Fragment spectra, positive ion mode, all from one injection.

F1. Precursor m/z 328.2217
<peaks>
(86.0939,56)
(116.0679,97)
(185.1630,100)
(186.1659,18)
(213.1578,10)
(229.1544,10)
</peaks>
The ion is C16H30N3O4+. A better scan would help confirm this. Some main peaks are unassigned, so the spectrum may be mixed. Eluted at 2.0 min.

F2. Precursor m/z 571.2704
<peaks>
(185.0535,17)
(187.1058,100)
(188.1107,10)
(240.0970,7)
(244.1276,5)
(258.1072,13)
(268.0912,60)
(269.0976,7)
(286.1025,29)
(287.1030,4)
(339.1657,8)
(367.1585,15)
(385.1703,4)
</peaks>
Ion C24H39N6O10+, likely [M+H]+ of C24H38N6O10; structure open. Eluted at 2.0 min.
Annotated peaks: 187.1058 C8H15N2O3+; 240.0970 C10H14N3O4+; 244.1276 C10H18N3O4+; 258.1072 C10H16N3O5+; 268.0912 C11H14N3O5+; 286.1025 C11H16N3O6+; 385.1703 C16H25N4O7+

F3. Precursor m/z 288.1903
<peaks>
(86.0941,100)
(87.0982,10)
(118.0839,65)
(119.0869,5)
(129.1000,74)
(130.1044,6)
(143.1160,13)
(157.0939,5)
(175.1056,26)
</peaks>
Ion formula probably C13H26N3O4+. A better scan would help confirm this. Some main peaks are unassigned, so the spectrum may be mixed. Eluted at 2.1 min.

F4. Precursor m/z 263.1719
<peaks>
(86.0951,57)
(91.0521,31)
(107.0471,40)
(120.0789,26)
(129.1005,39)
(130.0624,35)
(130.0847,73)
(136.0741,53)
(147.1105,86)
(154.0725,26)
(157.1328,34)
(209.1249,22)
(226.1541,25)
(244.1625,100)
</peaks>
Fragments with one fitting formula: 86.0951 C5H12N+. Often a marker: 86.0951 (leucine or isoleucine immonium); isomers are possible. No confident formula. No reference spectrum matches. Eluted at 2.1 min.

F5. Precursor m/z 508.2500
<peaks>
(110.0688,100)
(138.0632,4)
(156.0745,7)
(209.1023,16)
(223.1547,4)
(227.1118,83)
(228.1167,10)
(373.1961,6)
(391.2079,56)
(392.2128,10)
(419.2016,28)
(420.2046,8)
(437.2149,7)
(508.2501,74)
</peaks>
Ion C22H34N7O7+, likely [M+H]+ of C22H33N7O7; structure open. Class: Polypeptides. Eluted at 2.1 min.
Possible structures for C22H33N7O7 [M+H]+ (probability): CCC(C)C(NC(=O)CNC(=O)C1CCC(=O)N1)C(=O)NC(Cc1cnc[nH]1)C(=O)NC(C)C(=O)O (in silico), p=0.21; something else, p=0.79
Annotated peaks: 391.2079 C18H27N6O4+; 419.2016 C19H27N6O5+ loss of C3H7NO2; 508.2501 precursor

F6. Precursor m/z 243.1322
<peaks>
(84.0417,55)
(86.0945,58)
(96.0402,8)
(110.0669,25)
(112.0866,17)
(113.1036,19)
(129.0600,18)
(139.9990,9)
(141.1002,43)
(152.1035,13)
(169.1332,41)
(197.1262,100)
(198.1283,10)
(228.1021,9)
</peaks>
Ion C11H19N2O4+, likely [M+H]+ of C11H18N2O4; structure open. Class: Carboxylic acids and derivatives. Eluted at 2.2 min.
Possible structures for C11H18N2O4 [M+H]+ (probability): Pyroglutamylleucine, CC(C)CC(NC(=O)C1CCC(=O)N1)C(=O)O, p=0.14; something else, p=0.86
Annotated peaks: 141.1002 C7H13N2O+; 169.1332 C9H17N2O+ loss of C2H2O3; 197.1262 C10H17N2O2+ loss of CH2O2

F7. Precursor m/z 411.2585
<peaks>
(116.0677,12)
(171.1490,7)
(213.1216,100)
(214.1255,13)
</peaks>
[M+H]+ of C20H34N4O5; probably CC(C)C(N)C(=O)NC(C(=O)N1CCCC1C(=O)N1CCCC1C(=O)O)C(C)C or a near isomer. Class: Polypeptides. Eluted at 2.2 min.
Possible structures for C20H34N4O5 [M+H]+ (probability): CC(C)C(N)C(=O)NC(C(=O)N1CCCC1C(=O)N1CCCC1C(=O)O)C(C)C, p=0.78; something else, p=0.22
Annotated peaks: 171.1490 C9H19N2O+; 213.1216 C10H17N2O3+

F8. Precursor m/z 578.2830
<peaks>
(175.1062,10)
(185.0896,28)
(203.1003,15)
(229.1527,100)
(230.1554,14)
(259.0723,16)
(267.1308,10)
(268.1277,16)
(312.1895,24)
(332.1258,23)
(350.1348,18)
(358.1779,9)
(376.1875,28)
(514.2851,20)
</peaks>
Ion C24H44N5O9S+, likely [M+H]+ of C24H43N5O9S; structure open. Eluted at 2.3 min.
Annotated peaks: 175.1062 C7H15N2O3+; 229.1527 C11H21N2O3+; 268.1277 C12H18N3O4+; 312.1895 C15H26N3O4+; 332.1258 C13H22N3O5S+; 376.1875 C16H30N3O5S+

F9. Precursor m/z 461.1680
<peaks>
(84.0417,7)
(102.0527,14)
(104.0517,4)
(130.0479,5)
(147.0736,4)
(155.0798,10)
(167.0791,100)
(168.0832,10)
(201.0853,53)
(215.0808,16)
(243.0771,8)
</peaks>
Ion formula probably C18H29N4O8S+. Eluted at 2.3 min.
Annotated peaks: 104.0517 C4H10NS+; 155.0798 C7H11N2O2+; 201.0853 C8H13N2O4+

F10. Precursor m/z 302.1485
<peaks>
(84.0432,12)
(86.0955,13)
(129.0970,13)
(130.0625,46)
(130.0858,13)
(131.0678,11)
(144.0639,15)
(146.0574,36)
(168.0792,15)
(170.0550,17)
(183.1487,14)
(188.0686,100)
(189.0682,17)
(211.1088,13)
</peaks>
Ion C16H20N3O3+, likely [M+H]+ of C16H19N3O3; structure open. A better scan would help confirm this. Eluted at 2.3 min.
Annotated peaks: 84.0432 C4H6NO+; 86.0955 C5H12N+; 130.0858 C6H12NO2+; 144.0639 C6H10NO3+; 168.0792 C12H10N+; 170.0550 C6H8N3O3+; 188.0686 C11H10NO2+; 189.0682 C15H9+

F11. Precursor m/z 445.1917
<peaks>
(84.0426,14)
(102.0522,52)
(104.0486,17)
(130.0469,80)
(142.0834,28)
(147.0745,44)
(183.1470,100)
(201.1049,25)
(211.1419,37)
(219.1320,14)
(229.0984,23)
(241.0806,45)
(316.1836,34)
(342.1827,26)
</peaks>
Fragments with one fitting formula: 147.0745 C5H11N2O3+. No confident formula. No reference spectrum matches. Eluted at 2.3 min.

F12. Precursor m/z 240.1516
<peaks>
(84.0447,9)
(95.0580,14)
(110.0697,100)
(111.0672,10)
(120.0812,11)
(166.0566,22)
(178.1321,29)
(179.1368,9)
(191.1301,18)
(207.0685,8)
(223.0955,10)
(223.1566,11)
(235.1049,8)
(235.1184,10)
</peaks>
Fragments with one fitting formula: 120.0812 C8H10N+. No confident formula. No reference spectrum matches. Eluted at 2.4 min.

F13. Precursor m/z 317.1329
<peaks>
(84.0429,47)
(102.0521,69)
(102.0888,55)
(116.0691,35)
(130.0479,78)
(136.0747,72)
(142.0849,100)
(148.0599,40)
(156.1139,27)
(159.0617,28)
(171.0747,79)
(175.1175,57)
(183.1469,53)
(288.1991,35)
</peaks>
Ion C13H21N2O7+, likely [M+H]+ of C13H20N2O7; structure open. Class: Carboxylic acids and derivatives. Eluted at 2.4 min.
Annotated peaks: 84.0429 C4H6NO+; 116.0691 C5H10NO2+; 130.0479 C5H8NO3+; 136.0747 C8H10NO+; 142.0849 C7H12NO2+; 148.0599 C5H10NO4+; 171.0747 C7H11N2O3+; 183.1469 C10H19N2O+

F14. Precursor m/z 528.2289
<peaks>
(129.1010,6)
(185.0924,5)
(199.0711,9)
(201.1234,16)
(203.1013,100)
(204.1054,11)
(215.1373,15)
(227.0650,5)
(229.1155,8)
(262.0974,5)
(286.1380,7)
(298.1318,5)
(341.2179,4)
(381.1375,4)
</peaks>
Ion formula probably C22H34N5O10+. Eluted at 2.4 min.
Annotated peaks: 129.1010 C6H13N2O+; 185.0924 C8H13N2O3+; 199.0711 C8H11N2O4+; 201.1234 C9H17N2O3+; 203.1013 C8H15N2O4+; 215.1373 C10H19N2O3+; 227.0650 C9H11N2O5+; 286.1380 C12H20N3O5+; 298.1318 C8H20N5O7+; 381.1375 C16H21N4O7+

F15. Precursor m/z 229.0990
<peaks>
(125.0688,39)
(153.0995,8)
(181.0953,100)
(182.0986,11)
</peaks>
Tentatively cyclo(methionylpropyl), CSCCC1NC(=O)C2CCCN2C1=O or a related isomer (C10H16N2O2S, [M+H]+). Eluted at 2.5 min.
Possible structures for C10H16N2O2S [M+H]+ (probability): cyclo(methionylpropyl), CSCCC1NC(=O)C2CCCN2C1=O, p=0.60; something else, p=0.40
Annotated peaks: 181.0953 C9H13N2O2+ loss of CH4S

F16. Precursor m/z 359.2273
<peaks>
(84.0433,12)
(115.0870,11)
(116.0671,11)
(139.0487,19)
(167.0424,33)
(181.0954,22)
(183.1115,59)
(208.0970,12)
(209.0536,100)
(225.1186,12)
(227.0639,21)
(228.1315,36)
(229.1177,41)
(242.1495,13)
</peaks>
Ion C16H31N4O5+, likely [M+H]+ of C16H30N4O5; structure open. Eluted at 2.5 min.
Possible structures for C16H30N4O5 [M+H]+ (probability): Ile-Gln-Val, CCC(C)C(N)C(=O)NC(CCC(N)=O)C(=O)NC(C(=O)O)C(C)C, p=0.07; Leu-Gln-Val, CC(C)CC(N)C(=O)NC(CCC(N)=O)C(=O)NC(C(=O)O)C(C)C, p=0.04; something else, p=0.89
Annotated peaks: 84.0433 C4H6NO+; 115.0870 C5H11N2O+; 139.0487 C6H7N2O2+; 181.0954 C9H13N2O2+; 183.1115 C9H15N2O2+; 225.1186 C6H17N4O5+; 228.1315 C10H18N3O3+; 229.1177 C10H17N2O4+; 242.1495 C11H20N3O3+

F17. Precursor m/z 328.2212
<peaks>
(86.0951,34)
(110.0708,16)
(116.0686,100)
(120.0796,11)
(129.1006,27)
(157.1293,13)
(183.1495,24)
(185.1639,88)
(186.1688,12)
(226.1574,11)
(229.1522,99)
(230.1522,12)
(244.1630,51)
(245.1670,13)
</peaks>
Ion C16H30N3O4+, likely [M+H]+ of C16H29N3O4; structure open. Eluted at 2.5 min.
Possible structures for C16H29N3O4 [M+H]+ (probability): Val-Leu-Pro, CC(C)CC(NC(=O)C(N)C(C)C)C(=O)N1CCCC1C(=O)O, p=0.06; Diprotin B, CC(C)CC(NC(=O)C1CCCN1C(=O)C(N)C(C)C)C(=O)O, p=0.04; Val-Ile-Pro, CCC(C)C(NC(=O)C(N)C(C)C)C(=O)N1CCCC1C(=O)O, p=0.04; something else, p=0.86
Annotated peaks: 86.0951 C5H12N+; 110.0708 C5H8N3+; 120.0796 C8H10N+; 129.1006 C6H13N2O+; 183.1495 C10H19N2O+; 185.1639 C10H21N2O+; 229.1522 C11H21N2O3+ loss of C5H9NO; 230.1522 C15H20NO+ loss of CH10N2O3; 244.1630 C11H22N3O3+ loss of C5H8O

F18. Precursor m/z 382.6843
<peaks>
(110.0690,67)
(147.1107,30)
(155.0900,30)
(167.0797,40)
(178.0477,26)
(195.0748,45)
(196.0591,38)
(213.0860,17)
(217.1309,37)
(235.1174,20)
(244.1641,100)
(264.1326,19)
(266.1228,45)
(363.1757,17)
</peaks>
Fragments with one fitting formula: 147.1107 C6H15N2O2+. No confident formula. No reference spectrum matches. Eluted at 2.6 min.

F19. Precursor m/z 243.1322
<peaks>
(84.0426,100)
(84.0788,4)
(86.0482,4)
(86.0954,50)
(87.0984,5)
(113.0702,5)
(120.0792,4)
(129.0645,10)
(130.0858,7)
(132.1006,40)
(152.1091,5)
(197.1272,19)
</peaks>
Ion C11H19N2O4+, likely [M+H]+ of C11H18N2O4; structure open. Eluted at 2.6 min.
Possible structures for C11H18N2O4 [M+H]+ (probability): Pyroglutamylleucine, CC(C)CC(NC(=O)C1CCC(=O)N1)C(=O)O, p=0.26; something else, p=0.74
Annotated peaks: 84.0426 C4H6NO+; 86.0954 C5H12N+; 113.0702 C5H9N2O+; 120.0792 C8H10N+; 129.0645 C5H9N2O2+; 130.0858 C6H12NO2+; 132.1006 C6H14NO2+; 197.1272 C10H17N2O2+ loss of CH2O2

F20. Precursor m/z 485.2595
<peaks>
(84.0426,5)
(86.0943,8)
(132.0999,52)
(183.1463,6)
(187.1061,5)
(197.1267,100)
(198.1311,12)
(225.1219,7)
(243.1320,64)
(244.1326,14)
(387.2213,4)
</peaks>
The ion is C22H37N4O8+. A better scan would help confirm this. Eluted at 2.6 min.
Annotated peaks: 187.1061 C8H15N2O3+; 197.1267 C10H17N2O2+; 225.1219 C11H17N2O3+; 243.1320 C11H19N2O4+; 387.2213 C17H31N4O6+ loss of C5H6O2

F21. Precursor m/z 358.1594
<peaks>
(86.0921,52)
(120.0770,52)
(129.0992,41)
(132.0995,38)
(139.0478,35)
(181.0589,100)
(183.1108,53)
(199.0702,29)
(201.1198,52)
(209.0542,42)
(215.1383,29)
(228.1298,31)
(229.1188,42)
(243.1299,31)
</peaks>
Ion formula probably C15H24N3O7+. A better scan would help confirm this. Eluted at 2.6 min.
Annotated peaks: 120.0770 C3H10N3O2+; 181.0589 C8H9N2O3+; 183.1108 C9H15N2O2+; 199.0702 C8H11N2O4+; 209.0542 C9H9N2O4+; 215.1383 C10H19N2O3+; 229.1188 C10H17N2O4+

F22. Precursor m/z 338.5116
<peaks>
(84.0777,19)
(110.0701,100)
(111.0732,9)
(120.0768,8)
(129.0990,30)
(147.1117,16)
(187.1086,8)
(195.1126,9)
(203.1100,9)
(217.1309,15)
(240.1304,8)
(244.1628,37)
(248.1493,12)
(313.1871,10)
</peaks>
No confident formula. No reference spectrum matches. Eluted at 2.7 min.

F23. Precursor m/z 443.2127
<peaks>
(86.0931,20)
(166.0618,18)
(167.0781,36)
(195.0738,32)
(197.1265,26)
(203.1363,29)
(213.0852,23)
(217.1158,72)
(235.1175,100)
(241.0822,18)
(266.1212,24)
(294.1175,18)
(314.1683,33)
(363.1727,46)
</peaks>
Ion formula probably C19H31N4O8+. Eluted at 2.7 min.
Annotated peaks: 195.0738 C9H11N2O3+; 197.1265 C10H17N2O2+; 203.1363 C9H19N2O3+; 213.0852 C9H13N2O4+; 217.1158 C9H17N2O4+; 241.0822 C10H13N2O5+; 266.1212 C10H20NO7+; 294.1175 C11H20NO8+; 314.1683 C14H24N3O5+; 363.1727 C15H27N2O8+ loss of C4H4N2

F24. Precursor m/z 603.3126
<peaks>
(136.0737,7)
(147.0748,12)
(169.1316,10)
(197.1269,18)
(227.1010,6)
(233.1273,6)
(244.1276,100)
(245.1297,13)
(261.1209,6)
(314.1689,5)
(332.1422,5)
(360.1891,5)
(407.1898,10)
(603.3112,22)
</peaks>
[M+H]+ of C29H42N6O8; probably CC(C)C(N)C(=O)N1CCCC1C(=O)NC(Cc1ccc(O)cc1)C(=O)N1CCCC1C(=O)NC(CCC(N)=O)C(=O)O or a near isomer. Class: Polypeptides. Eluted at 2.8 min.
Possible structures for C29H42N6O8 [M+H]+ (probability): CC(C)C(N)C(=O)N1CCCC1C(=O)NC(Cc1ccc(O)cc1)C(=O)N1CCCC1C(=O)NC(CCC(N)=O)C(=O)O, p=0.80; something else, p=0.20
Annotated peaks: 147.0748 C5H11N2O3+; 197.1269 C10H17N2O2+; 233.1273 C13H17N2O2+; 244.1276 C10H18N3O4+; 261.1209 C14H17N2O3+; 314.1689 C14H24N3O5+; 332.1422 C13H22N3O7+; 603.3112 precursor

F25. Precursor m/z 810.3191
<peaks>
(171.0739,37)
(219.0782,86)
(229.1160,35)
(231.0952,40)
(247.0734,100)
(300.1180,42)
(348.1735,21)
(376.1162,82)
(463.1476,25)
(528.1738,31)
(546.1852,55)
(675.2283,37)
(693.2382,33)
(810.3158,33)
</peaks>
Ion formula probably C31H52N7O16S+. Eluted at 2.8 min.
Possible structures for C31H51N7O16S [M+H]+ (probability): CSCCC(NC(=O)C(N)CC(=O)O)C(=O)NC(CCC(=O)O)C(=O)NC(CO)C(=O)NC(C(=O)NC(CCC(=O)O)C(=O)NC(C(=O)O)C(C)C)C(C)O (in silico), p=0.12; something else, p=0.88
Annotated peaks: 229.1160 C10H17N2O4+; 810.3158 precursor

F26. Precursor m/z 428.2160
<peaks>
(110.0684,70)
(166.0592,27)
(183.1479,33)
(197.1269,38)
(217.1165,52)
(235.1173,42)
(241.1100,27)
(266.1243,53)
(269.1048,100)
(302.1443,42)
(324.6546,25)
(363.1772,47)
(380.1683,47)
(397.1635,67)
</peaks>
No confident formula. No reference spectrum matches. Eluted at 2.9 min.

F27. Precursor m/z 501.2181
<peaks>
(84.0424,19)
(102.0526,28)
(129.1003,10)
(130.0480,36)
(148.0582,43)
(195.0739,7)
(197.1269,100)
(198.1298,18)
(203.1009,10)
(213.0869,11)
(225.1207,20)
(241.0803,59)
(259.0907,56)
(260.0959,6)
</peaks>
Ion C21H33N4O10+, likely [M+H]+ of C21H32N4O10; structure open. Class: Polypeptides. Eluted at 2.9 min.
Possible structures for C21H32N4O10 [M+H]+ (probability): CC(C)CC(NC(=O)C1CCC(=O)N1)C(=O)NC(CCC(=O)O)C(=O)NC(CCC(=O)O)C(=O)O (in silico), p=0.08; CCC(C)C(NC(=O)C1CCC(=O)N1)C(=O)NC(CCC(=O)O)C(=O)NC(CCC(=O)O)C(=O)O (in silico), p=0.07; something else, p=0.85
Annotated peaks: 129.1003 C6H13N2O+; 195.0739 C9H11N2O3+; 197.1269 C10H17N2O2+; 203.1009 C8H15N2O4+; 213.0869 C9H13N2O4+; 225.1207 C11H17N2O3+; 241.0803 C10H13N2O5+; 259.0907 C10H15N2O6+

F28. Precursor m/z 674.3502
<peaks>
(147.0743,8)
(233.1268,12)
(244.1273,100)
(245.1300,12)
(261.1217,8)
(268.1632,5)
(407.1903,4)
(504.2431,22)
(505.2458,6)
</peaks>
Tentatively CC(N)C(=O)NC(C(=O)N1CCCC1C(=O)NC(Cc1ccc(O)cc1)C(=O)N1CCCC1C(=O)NC(CCC(N)=O)C(=O)O)C(C)C or a related isomer (C32H47N7O9, [M+H]+). Eluted at 2.9 min.
Possible structures for C32H47N7O9 [M+H]+ (probability): CC(N)C(=O)NC(C(=O)N1CCCC1C(=O)NC(Cc1ccc(O)cc1)C(=O)N1CCCC1C(=O)NC(CCC(N)=O)C(=O)O)C(C)C, p=0.51; something else, p=0.49
Annotated peaks: 233.1268 C13H17N2O2+; 261.1217 C14H17N2O3+; 268.1632 C13H22N3O3+; 407.1903 C19H27N4O6+

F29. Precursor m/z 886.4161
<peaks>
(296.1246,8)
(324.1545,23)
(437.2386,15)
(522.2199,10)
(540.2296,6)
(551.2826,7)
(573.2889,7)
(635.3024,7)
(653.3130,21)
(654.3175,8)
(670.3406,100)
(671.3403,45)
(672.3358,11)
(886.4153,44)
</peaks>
Ion C37H60N9O16+, likely [M+H]+ of C37H59N9O16; structure open. Eluted at 3.1 min.

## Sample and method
Species: Staphylococcus aureus
Instrument: impact
This injection: method: positive polarity, MS2; time: 2.5 h; strain: LAC; medium: CA-MHB
Data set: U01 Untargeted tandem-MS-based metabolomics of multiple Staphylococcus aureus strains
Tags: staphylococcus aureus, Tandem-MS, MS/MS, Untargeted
